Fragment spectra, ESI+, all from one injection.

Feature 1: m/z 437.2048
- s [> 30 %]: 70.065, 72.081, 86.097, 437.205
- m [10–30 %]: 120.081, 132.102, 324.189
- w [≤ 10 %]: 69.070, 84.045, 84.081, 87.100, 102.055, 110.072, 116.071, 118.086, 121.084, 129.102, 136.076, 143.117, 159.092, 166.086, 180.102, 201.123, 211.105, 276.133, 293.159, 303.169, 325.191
Likely formula C23H30N2O5 ([M+Na]+, ion C23H30N2NaO5+). Another ion of the same compound would help confirm this. (p = 0.81). tR 2.8 min.
Peak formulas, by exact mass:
  69.070: C5H9+
  70.065: C4H8N+
  72.081: C4H10N+
  84.045: C4H6NO+
  84.081: C5H10N+
  86.097: C5H12N+
  102.055: C4H8NO2+
  116.071: C5H10NO2+
  118.086: C5H12NO2+
  132.102: C6H14NO2+
  136.076: C8H10NO+
  143.117: C7H15N2O+
  159.092: C10H11N2+
  166.086: C9H12NO2+
  180.102: C10H14NO2+
  201.123: C9H17N2O3+
  211.105: C8H16N2NaO3+
  276.133: C14H21NaO4+•
  437.205: C23H30N2NaO5+ precursor

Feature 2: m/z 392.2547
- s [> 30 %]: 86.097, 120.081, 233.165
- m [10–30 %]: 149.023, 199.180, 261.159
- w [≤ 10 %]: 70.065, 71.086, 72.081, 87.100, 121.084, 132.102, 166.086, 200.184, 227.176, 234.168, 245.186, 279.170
Tentatively Leu-Ile-Phe, CCC(C)C(NC(=O)C(N)CC(C)C)C(=O)NC(Cc1ccccc1)C(=O)O or a related isomer (C21H33N3O4, [M+H]+). Class: Polypeptides. (p = 0.52). tR 2.9 min.
Ranked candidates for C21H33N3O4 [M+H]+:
  Leu-Leu-Phe, CC(C)CC(N)C(=O)NC(CC(C)C)C(=O)NC(Cc1ccccc1)C(=O)O, p=0.14
  Ile-Leu-Phe, CCC(C)C(N)C(=O)NC(CC(C)C)C(=O)NC(Cc1ccccc1)C(=O)O, p=0.05
  Ile-Ile-Phe, CCC(C)C(N)C(=O)NC(C(=O)NC(Cc1ccccc1)C(=O)O)C(C)CC, p=0.04
  Leu-Ile-Phe, CCC(C)C(NC(=O)C(N)CC(C)C)C(=O)NC(Cc1ccccc1)C(=O)O, p=0.03
  not listed, p=0.74
Peak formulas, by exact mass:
  70.065: C4H8N+
  86.097: C5H12N+
  149.023: C8H5O3+
  199.180: C11H23N2O+
  227.176: C12H23N2O2+
  233.165: C14H21N2O+
  261.159: C15H21N2O2+
  279.170: C15H23N2O3+

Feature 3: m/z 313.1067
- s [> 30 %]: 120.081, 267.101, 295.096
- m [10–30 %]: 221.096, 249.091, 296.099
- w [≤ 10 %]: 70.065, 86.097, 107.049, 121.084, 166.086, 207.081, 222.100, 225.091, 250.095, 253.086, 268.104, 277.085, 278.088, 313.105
Precursor loses H2O to 295.096, CH2O2 to 267.101, CH2O2 + H2O to 249.091. tR 2.9 min.

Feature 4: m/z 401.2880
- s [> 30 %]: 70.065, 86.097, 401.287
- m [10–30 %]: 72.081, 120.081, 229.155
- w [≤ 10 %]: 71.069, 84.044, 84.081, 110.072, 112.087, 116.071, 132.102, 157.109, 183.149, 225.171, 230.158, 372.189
Small ions: 116.071 C5H10NO2+, 86.097 C5H12N+, 84.081 C5H10N+, 72.081 C4H10N+, 70.065 C4H8N+. Commonly read as 86.097 (leucine or isoleucine immonium), 70.065 (proline immonium), though other structures fit. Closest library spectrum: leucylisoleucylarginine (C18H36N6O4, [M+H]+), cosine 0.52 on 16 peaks; too weak to name it. tR 2.9 min.

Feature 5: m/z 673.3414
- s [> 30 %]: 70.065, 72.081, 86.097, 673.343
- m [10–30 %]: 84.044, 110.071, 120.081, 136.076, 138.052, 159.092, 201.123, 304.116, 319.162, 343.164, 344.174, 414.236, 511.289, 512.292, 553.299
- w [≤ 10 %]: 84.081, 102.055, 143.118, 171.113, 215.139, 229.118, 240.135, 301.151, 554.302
Tentative composition C32H50N4NaO10+. (p = 0.71). tR 2.9 min.
Peak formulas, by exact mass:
  70.065: C4H8N+
  72.081: C4H10N+
  84.044: C4H6NO+
  84.081: C5H10N+
  86.097: C5H12N+
  102.055: C4H8NO2+
  110.071: C5H8N3+
  136.076: C8H10NO+
  138.052: C5H9NNaO2+
  143.118: C7H15N2O+
  159.092: C10H11N2+
  171.113: C8H15N2O2+
  201.123: C9H17N2O3+
  215.139: C10H19N2O3+
  229.118: C10H17N2O4+
  511.289: C26H40N4NaO5+
  673.343: C32H50N4NaO10+ precursor

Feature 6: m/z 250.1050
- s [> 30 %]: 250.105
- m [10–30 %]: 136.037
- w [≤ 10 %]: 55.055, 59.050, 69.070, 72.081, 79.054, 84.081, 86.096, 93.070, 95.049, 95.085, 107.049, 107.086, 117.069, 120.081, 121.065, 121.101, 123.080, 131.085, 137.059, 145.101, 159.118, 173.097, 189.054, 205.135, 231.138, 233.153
Likely formula C11H17NO4 ([M+Na]+, ion C11H17NNaO4+). (p = 0.88). tR 2.8 min.
Peak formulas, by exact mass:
  59.050: C3H7O+
  69.070: C5H9+
  72.081: C4H10N+
  79.054: C6H7+
  84.081: C5H10N+
  93.070: C7H9+
  95.085: C7H11+
  107.049: C7H7O+
  107.086: C8H11+
  117.069: C9H9+
  123.080: C8H11O+
  136.037: C5H7NNaO2+
  250.105: C11H17NNaO4+ precursor

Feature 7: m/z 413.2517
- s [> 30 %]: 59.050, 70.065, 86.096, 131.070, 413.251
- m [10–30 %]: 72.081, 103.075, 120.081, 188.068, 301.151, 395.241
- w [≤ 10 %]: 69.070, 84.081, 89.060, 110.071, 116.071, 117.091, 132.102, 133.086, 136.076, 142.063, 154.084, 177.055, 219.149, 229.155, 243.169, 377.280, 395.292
Precursor loses H2O to 395.241. Small ions: 133.086 C6H13O3+, 116.071 C5H10NO2+, 89.060 C4H9O2+, 86.096 C5H12N+, 72.081 C4H10N+, 70.065 C4H8N+, 59.050 C3H7O+. Commonly read as 86.096 (leucine or isoleucine immonium), 70.065 (proline immonium), though other structures fit. tR 2.9 min.

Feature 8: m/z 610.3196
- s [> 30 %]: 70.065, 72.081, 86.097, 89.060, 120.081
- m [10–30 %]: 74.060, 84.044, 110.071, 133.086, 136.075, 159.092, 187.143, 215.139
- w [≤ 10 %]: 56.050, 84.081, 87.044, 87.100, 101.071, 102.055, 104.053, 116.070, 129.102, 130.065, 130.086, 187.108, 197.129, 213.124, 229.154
Tentative composition C30H45N5NaO7+. Another ion of the same compound would help confirm this. (p = 0.53). tR 2.9 min.
Peak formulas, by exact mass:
  56.050: C3H6N+
  70.065: C4H8N+
  72.081: C4H10N+
  74.060: C3H8NO+
  84.044: C4H6NO+
  84.081: C5H10N+
  86.097: C5H12N+
  87.044: C4H7O2+
  101.071: C4H9N2O+
  102.055: C4H8NO2+
  110.071: C5H8N3+
  116.070: C5H10NO2+
  130.065: C9H8N+
  130.086: C6H12NO2+
  136.075: C8H10NO+
  159.092: C10H11N2+
  187.108: C8H15N2O3+
  187.143: C9H19N2O2+
  197.129: C10H17N2O2+
  229.154: C11H21N2O3+

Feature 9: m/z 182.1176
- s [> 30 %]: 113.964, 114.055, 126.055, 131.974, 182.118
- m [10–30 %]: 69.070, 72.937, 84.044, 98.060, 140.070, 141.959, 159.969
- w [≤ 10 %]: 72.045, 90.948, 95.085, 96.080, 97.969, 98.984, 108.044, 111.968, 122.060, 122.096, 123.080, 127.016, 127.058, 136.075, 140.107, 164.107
Likely formula C10H15NO2 ([M+H]+, ion C10H16NO2+). (p = 0.88). tR 2.8 min.
Peak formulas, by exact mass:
  69.070: C5H9+
  72.045: C3H6NO+
  84.044: C4H6NO+ loss of C6H10O
  96.080: C6H10N+ loss of C4H6O2
  98.060: C5H8NO+ loss of C5H8O
  108.044: C6H6NO+ loss of C4H10O
  114.055: C5H8NO2+ loss of C5H8
  122.096: C8H12N+ loss of C2H4O2
  123.080: C8H11O+ loss of C2H5NO
  126.055: C6H8NO2+ loss of C4H8
  136.075: C8H10NO+ loss of C2H6O
  140.070: C7H10NO2+ loss of C3H6
  140.107: C8H14NO+ loss of C2H2O
  182.118: C10H16NO2+ precursor

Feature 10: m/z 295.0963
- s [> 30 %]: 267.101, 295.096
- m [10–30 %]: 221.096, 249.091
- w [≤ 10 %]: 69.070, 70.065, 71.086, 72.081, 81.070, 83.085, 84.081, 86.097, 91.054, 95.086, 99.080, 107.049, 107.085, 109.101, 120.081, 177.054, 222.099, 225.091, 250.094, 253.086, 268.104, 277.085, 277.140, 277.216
Precursor loses H2O to 277.085, CO to 267.101, CH2O2 to 249.091, C2H2O3 to 221.096. Small ions: 107.085 C8H11+, 91.054 C7H7+, 86.097 C5H12N+, 84.081 C5H10N+, 81.070 C6H9+, 72.081 C4H10N+, 70.065 C4H8N+, 69.070 C5H9+. Commonly read as 86.097 (leucine or isoleucine immonium), though other structures fit. tR 2.9 min.

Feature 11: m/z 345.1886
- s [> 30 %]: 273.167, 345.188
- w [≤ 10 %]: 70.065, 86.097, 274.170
Likely formula C15H30O7 ([M+Na]+, ion C15H30NaO7+). This scan alone may not settle the call. (p = 0.82). tR 2.9 min.
Ranked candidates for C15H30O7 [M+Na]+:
  CCCCOCCOCCOCCOCCOCCC(=O)O, p=0.39
  CC(O)COC(C)COC(C)COC(C)COCCC(=O)O, p=0.07
  not listed, p=0.54
Peak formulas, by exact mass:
  273.167: C12H26NaO5+ loss of C3H4O2
  345.188: C15H30NaO7+ precursor

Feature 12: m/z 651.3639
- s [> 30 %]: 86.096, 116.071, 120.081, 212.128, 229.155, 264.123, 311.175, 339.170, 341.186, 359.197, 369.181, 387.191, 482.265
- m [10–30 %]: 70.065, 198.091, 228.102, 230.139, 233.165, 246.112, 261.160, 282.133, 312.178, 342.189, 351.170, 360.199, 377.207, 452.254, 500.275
Tentative composition C32H51N4O10+. (p = 0.64). tR 2.8 min.
Peak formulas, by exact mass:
  70.065: C4H8N+
  86.096: C5H12N+
  116.071: C5H10NO2+
  198.091: C13H12NO+
  212.128: C11H18NO3+
  228.102: C14H14NO2+
  229.155: C11H21N2O3+
  230.139: C11H20NO4+
  233.165: C14H21N2O+
  246.112: C14H16NO3+
  261.160: C15H21N2O2+
  264.123: C14H18NO4+
  282.133: C14H20NO5+
  311.175: C19H23N2O2+
  339.170: C20H23N2O3+
  341.186: C20H25N2O3+
  351.170: C21H23N2O3+
  359.197: C20H27N2O4+
  369.181: C21H25N2O4+
  377.207: C20H29N2O5+
  387.191: C21H27N2O5+
  500.275: C27H38N3O6+

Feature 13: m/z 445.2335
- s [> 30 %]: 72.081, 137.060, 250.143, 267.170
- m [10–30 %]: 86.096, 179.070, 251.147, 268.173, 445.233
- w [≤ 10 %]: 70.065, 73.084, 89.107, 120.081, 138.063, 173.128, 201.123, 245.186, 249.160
Tentatively JBIR-94, COc1cc(CCC(=O)NCCCCNC(=O)CCc2ccc(O)c(OC)c2)ccc1O (C24H32N2O6, [M+H]+). (p = 0.68). tR 2.8 min.
Ranked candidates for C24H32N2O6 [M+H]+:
  JBIR-94, COc1cc(CCC(=O)NCCCCNC(=O)CCc2ccc(O)c(OC)c2)ccc1O, p=0.68
  not listed, p=0.32
Peak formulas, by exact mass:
  70.065: C4H8N+
  72.081: C4H10N+
  86.096: C5H12N+
  137.060: C8H9O2+
  173.128: C8H17N2O2+
  179.070: C10H11O3+
  201.123: C9H17N2O3+
  245.186: C12H25N2O3+
  249.160: C14H21N2O2+
  250.143: C14H20NO3+
  267.170: C14H23N2O3+
  445.233: C24H33N2O6+ precursor

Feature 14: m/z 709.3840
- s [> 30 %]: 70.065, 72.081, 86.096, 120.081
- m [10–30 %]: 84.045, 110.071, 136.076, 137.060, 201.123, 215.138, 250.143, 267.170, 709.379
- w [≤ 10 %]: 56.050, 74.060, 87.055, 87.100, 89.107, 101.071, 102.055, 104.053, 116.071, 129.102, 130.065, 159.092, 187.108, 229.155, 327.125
Small ions: 159.092 C10H11N2+, 130.065 C9H8N+, 116.071 C5H10NO2+, 102.055 C4H8NO2+, 101.071 C4H9N2O+, 89.107 C4H13N2+, 87.055 C3H7N2O+, 86.096 C5H12N+, 84.045 C4H6NO+, 74.060 C3H8NO+, 72.081 C4H10N+, 70.065 C4H8N+, 56.050 C3H6N+. Commonly read as 86.096 (leucine or isoleucine immonium), 70.065 (proline immonium), though other structures fit. tR 2.8 min.

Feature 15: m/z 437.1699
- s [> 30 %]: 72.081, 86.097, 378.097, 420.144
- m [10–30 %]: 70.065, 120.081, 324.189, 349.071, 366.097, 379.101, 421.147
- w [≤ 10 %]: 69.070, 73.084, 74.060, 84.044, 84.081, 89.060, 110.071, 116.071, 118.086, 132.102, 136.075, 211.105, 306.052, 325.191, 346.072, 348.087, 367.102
Tentative composition C24H25N2O6+. (p = 0.82). tR 2.9 min.
Peak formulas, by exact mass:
  70.065: C4H8N+
  72.081: C4H10N+
  84.081: C5H10N+
  86.097: C5H12N+
  116.071: C5H10NO2+
  118.086: C5H12NO2+
  132.102: C6H14NO2+
  349.071: C20H13O6+ loss of C4H12N2
  366.097: C20H16NO6+ loss of C4H9N
  378.097: C21H16NO6+ loss of C3H9N
  420.144: C24H22NO6+ loss of NH3

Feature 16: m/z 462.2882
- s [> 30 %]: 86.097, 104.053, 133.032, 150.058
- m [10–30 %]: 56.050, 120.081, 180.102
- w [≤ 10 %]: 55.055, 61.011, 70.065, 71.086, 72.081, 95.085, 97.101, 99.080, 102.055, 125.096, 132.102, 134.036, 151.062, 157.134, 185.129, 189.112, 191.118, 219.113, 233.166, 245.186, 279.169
Tentative composition C23H44NO6S+. This scan alone may not settle the call. (p = 0.70). tR 2.9 min.
Peak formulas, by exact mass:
  56.050: C3H6N+
  70.065: C4H8N+
  72.081: C4H10N+
  86.097: C5H12N+
  97.101: C7H13+
  102.055: C4H8NO2+
  104.053: C4H10NS+
  125.096: C8H13O+
  133.032: C5H9O2S+
  150.058: C5H12NO2S+
  180.102: C10H14NO2+

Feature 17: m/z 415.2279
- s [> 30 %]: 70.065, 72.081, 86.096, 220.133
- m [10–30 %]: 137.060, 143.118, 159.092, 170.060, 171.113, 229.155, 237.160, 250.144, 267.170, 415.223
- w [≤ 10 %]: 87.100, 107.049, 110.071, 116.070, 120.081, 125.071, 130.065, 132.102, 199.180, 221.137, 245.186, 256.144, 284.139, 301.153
Small ions: 159.092 C10H11N2+, 86.096 C5H12N+, 72.081 C4H10N+, 70.065 C4H8N+. Commonly read as 86.096 (leucine or isoleucine immonium), 70.065 (proline immonium), though other structures fit. tR 2.8 min.

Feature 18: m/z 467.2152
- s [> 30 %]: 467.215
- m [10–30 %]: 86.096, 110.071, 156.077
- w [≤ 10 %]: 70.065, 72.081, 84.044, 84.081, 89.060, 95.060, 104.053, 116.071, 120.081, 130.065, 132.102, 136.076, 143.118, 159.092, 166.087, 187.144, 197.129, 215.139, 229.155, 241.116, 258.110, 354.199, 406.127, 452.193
Composition C24H32N2NaO6+; not identified further. Another ion of the same compound would help confirm this. (p = 0.93). tR 2.8 min.
Peak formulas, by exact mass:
  70.065: C4H8N+
  72.081: C4H10N+
  84.044: C4H6NO+
  84.081: C5H10N+
  86.096: C5H12N+
  116.071: C5H10NO2+
  132.102: C6H14NO2+
  136.076: C8H10NO+
  143.118: C7H15N2O+
  467.215: C24H32N2NaO6+ precursor

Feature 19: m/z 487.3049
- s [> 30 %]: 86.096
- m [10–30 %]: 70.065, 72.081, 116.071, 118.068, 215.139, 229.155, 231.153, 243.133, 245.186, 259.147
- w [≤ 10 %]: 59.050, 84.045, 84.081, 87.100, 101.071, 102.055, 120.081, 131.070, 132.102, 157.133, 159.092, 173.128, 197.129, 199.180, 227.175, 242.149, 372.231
Small ions: 159.092 C10H11N2+, 116.071 C5H10NO2+, 86.096 C5H12N+, 72.081 C4H10N+, 70.065 C4H8N+. Commonly read as 86.096 (leucine or isoleucine immonium), 70.065 (proline immonium), though other structures fit. tR 2.8 min.

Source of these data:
Sample origin: Mus musculus
Instrument: Q Exactive
Preparation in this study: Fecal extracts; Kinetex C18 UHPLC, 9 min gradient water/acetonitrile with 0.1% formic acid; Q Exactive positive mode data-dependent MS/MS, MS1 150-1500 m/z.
Sample metadata: strain: C57BL/6N; material: feces; method: C18 UHPLC, Q Exactive, positive mode
Title: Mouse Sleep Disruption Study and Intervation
Keywords: Sleep Disruption
Repository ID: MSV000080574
